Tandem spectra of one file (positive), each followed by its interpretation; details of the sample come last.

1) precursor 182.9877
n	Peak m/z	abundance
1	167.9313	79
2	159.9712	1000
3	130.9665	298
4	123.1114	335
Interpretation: Reads as inorganic or metal-containing ion. This scan alone may not settle the call. (p = 0.77). RT 213 s.

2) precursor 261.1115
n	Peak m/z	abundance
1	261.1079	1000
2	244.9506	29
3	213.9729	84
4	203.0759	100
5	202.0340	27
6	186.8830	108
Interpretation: Ion formula probably C13H18NaO4+. This ion alone may not settle the call. RT 259 s.

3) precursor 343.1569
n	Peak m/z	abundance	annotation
1	164.0754	127
2	163.0748	1000	C10H11O2+
3	163.0429	145
4	105.0364	151
Interpretation: Tentatively Di(propylene glycol) dibenzoate, CC(COCC(C)OC(=O)c1ccccc1)OC(=O)c1ccccc1 (C20H22O5, [M+H]+). This scan alone may not settle the call. (p = 0.55). RT 451 s.
Ranked candidates for C20H22O5 [M+H]+: Di(propylene glycol) dibenzoate, CC(COCC(C)OC(=O)c1ccccc1)OC(=O)c1ccccc1, p=55%; 3-(3-benzoyloxypropoxy)propyl benzoate, O=C(OCCCOCCCOC(=O)c1ccccc1)c1ccccc1, p=6%; 2-(2-benzoyloxypropoxy)propyl benzoate, CC(COC(=O)c1ccccc1)OCC(C)OC(=O)c1ccccc1, p=6%; not listed, p=33%

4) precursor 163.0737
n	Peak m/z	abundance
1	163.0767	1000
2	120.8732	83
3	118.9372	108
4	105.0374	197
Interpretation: Ion formula C10H11O2+; adduct and structure open. This scan alone may not settle the call. RT 557 s.

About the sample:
MS platform: maXis
Run type: blank
Method: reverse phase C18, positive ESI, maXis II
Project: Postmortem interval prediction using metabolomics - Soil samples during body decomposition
